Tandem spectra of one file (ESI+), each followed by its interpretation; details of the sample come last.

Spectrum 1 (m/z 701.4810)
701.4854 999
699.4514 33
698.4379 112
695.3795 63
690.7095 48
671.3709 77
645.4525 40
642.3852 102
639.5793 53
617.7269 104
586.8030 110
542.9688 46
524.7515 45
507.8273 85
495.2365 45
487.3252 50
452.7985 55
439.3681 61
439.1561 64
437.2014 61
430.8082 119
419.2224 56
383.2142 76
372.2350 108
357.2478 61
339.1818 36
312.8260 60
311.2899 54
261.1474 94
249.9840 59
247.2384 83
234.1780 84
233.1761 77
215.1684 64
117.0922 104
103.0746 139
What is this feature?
Ion formula probably C36H70NaO11+. This ion alone may not settle the call. Observed at 7.7 min.

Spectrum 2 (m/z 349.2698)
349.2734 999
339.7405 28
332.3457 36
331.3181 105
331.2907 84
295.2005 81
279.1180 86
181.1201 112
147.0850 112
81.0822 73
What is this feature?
Ion formula probably C20H38NaO3+. This ion alone may not settle the call. Observed at 7.7 min.

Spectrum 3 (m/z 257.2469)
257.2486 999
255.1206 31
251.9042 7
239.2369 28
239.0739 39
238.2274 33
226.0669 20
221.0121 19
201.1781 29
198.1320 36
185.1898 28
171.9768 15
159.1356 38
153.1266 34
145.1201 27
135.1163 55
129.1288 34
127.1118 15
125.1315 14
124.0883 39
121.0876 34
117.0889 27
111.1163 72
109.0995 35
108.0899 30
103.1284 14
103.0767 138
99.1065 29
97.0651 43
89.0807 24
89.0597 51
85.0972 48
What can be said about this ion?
Ion formula C16H33O2+; adduct and structure open. Observed at 7.6 min.

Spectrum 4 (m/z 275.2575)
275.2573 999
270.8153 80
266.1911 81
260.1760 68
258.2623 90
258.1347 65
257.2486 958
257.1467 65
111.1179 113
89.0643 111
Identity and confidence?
Ion C16H35O3+, likely [M+H]+ of C16H34O3; structure open. A better scan would help confirm this. Estimated probability 0.80. Observed at 7.6 min.
Peak formulas, by exact mass: 111.1179: C8H15+ (C8H20O3 lost); 257.2486: C16H33O2+ (H2O lost); 275.2573: C16H35O3+ precursor

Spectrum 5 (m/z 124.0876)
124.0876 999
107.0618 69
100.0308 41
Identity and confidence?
Ion C6H10N3+, likely [M+H]+ of C6H9N3; structure open. A better scan would help confirm this. Estimated probability 0.83. Observed at 7.6 min.
Peak formulas, by exact mass: 107.0618: C6H7N2+ (NH3 lost); 124.0876: C6H10N3+ precursor
Possible structures for C6H9N3 [M+H]+ (probability): 2-amino-4,6-dimethylpyrimidine, Cc1cc(C)nc(N)n1, p=31%; benzene-1,3,5-triamine, Nc1cc(N)cc(N)c1, p=9%; 2,5-dimethylpyrimidin-4-amine, Cc1ncc(C)c(N)n1, p=5%; other, p=55%

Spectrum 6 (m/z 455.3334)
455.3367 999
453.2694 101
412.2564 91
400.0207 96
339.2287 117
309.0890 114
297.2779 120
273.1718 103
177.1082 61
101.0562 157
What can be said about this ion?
Ion formula C24H48NaO6+; adduct and structure open. This ion alone may not settle the call. Observed at 7.7 min.

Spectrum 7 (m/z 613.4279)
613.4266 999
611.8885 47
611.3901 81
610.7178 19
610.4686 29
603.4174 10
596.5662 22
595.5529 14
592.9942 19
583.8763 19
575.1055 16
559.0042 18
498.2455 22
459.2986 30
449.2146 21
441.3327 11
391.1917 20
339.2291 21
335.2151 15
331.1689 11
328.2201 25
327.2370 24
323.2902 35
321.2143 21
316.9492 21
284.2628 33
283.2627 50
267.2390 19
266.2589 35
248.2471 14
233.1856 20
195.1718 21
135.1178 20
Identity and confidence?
Ion formula probably C32H62NaO9+. This ion alone may not settle the call. Observed at 7.7 min.

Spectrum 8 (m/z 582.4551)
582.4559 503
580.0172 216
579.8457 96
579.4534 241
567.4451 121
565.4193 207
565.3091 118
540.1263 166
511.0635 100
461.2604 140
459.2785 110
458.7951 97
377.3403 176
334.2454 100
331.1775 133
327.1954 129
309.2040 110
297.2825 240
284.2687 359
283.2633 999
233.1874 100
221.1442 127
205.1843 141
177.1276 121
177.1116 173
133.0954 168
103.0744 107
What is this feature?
Ion formula C30H64NO9+; adduct and structure open. A better scan would help confirm this. Observed at 7.6 min.

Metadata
Organism or sample type: Homo sapiens
Instrument: maXis
Study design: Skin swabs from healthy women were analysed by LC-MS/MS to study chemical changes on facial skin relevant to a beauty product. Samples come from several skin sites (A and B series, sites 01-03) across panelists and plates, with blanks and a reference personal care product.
Clinical group: healthy
Method: C18 reverse phase, ESI positive, maXis
Material: facial skin swab
Extract: ethanol-water 1:1
Title: Shiseido skin samples
MassIVE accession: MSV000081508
